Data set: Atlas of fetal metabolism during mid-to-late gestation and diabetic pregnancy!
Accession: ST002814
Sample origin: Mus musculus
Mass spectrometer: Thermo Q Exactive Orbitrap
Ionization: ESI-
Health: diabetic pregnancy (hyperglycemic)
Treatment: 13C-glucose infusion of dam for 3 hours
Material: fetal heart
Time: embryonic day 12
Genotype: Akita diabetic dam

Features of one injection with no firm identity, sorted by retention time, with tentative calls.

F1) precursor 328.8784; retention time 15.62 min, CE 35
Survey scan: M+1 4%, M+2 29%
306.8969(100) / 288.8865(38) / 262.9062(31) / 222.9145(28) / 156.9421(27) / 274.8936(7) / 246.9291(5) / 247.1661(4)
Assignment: Reads as inorganic or metal-containing ion.

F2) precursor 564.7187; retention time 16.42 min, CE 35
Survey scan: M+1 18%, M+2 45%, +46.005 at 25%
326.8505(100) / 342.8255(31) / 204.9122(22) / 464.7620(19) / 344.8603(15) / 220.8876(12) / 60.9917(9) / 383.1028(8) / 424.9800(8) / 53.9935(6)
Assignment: Reads as inorganic or metal-containing ion.

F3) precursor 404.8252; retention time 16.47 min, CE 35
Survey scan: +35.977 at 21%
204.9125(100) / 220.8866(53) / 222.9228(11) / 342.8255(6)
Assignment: Reads as inorganic or metal-containing ion.

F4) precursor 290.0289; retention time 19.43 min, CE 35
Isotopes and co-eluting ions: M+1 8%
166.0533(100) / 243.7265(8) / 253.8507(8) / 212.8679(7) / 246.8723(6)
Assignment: Ranked ion formulas (unconfirmed): C13H13BrN3-, score 0.14.

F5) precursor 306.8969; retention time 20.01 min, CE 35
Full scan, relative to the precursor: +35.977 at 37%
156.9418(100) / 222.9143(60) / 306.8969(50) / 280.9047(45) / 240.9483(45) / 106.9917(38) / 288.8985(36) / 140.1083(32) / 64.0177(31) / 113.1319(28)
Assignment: Reads as inorganic or metal-containing ion.

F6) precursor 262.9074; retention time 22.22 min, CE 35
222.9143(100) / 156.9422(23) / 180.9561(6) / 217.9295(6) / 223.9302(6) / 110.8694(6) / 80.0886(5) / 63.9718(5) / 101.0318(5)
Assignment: Reads as inorganic or metal-containing ion.

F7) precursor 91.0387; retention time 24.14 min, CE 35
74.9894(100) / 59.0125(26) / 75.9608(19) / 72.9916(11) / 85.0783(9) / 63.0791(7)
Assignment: No confident match or formula. The spectrum may be mixed.

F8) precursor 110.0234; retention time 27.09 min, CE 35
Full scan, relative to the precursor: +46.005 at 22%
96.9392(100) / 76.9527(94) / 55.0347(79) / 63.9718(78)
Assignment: Reads as inorganic or metal-containing ion.
